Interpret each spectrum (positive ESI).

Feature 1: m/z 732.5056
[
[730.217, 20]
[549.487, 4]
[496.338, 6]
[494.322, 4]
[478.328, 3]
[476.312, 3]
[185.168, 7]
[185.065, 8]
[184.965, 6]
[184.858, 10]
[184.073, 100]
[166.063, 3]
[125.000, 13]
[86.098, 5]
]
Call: Formula candidates: C39H76NO7P2+ (score 0.15, explains 71%). Observed at 6.2 min.

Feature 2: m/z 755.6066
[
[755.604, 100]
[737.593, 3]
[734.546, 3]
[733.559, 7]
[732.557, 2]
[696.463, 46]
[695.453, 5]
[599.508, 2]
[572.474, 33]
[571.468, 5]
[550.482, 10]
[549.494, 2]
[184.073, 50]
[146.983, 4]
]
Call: Ion C43H84N2O6P+, likely [M+H]+ of C43H83N2O6P; structure open. Observed at 6.2 min.

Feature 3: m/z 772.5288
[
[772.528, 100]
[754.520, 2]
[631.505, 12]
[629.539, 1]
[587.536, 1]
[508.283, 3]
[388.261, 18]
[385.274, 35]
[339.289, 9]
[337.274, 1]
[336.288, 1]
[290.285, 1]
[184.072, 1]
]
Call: Likely the lipid PE O-40:9 (C45H74NO7P, [M+H]+). (p = 0.72). Observed at 6.2 min.
Annotated peaks: 772.528 C45H75NO7P+ (precursor) | 754.520 C45H73NO6P+ | 508.283 C27H43NO6P+ | 388.261 C20H39NO4P+ | 339.289 C21H39O3+

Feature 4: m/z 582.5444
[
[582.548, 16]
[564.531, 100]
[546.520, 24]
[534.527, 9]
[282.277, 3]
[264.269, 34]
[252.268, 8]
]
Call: Best ion formula, uncertain: C36H72NO4+. This ion alone may not settle the call. Observed at 6.5 min.

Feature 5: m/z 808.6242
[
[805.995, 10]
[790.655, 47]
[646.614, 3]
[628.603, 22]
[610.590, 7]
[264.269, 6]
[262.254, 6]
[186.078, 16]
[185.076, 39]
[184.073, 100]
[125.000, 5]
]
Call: Best ion formula, uncertain: C47H87NO7P+. Observed at 6.2 min.
Annotated peaks: 628.603 C42H78NO2+ | 264.269 C18H34N+ | 262.254 C18H32N+ | 184.073 C5H15NO4P+ | 125.000 C2H6O4P+

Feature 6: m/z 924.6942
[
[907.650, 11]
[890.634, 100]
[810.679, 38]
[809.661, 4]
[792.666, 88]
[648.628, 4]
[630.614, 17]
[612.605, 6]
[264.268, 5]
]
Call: Best ion formula, uncertain: C48H98N3O11S+. This ion alone may not settle the call. (p = 0.72). Observed at 6.6 min.
Annotated peaks: 612.605 C37H78N3O3+ | 264.268 C18H34N+

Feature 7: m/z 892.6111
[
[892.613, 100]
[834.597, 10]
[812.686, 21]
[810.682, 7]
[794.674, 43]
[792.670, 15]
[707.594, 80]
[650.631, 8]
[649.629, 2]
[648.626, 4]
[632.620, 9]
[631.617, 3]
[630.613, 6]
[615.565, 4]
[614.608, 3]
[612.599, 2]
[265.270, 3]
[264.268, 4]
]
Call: Best ion formula, uncertain: C50H87NO10P+. This scan alone may not settle the call. Observed at 6.5 min.

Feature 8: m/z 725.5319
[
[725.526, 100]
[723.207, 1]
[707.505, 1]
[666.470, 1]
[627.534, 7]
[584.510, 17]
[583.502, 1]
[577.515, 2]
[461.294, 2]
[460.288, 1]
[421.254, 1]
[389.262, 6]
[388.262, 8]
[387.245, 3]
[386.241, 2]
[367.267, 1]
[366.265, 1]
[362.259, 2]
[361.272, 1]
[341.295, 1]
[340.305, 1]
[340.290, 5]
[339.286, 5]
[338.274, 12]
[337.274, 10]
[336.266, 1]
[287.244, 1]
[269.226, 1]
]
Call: Tentatively the lipid PE O-36:5 (C41H74NO7P, [M+H]+). What was isolated is the M+1 isotope of that ion. (p = 0.61). Observed at 6.3 min.

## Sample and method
Species: Mus musculus
Health: control
Genotype: db/m
Material: sciatic nerve
Enos background: +/+
Study: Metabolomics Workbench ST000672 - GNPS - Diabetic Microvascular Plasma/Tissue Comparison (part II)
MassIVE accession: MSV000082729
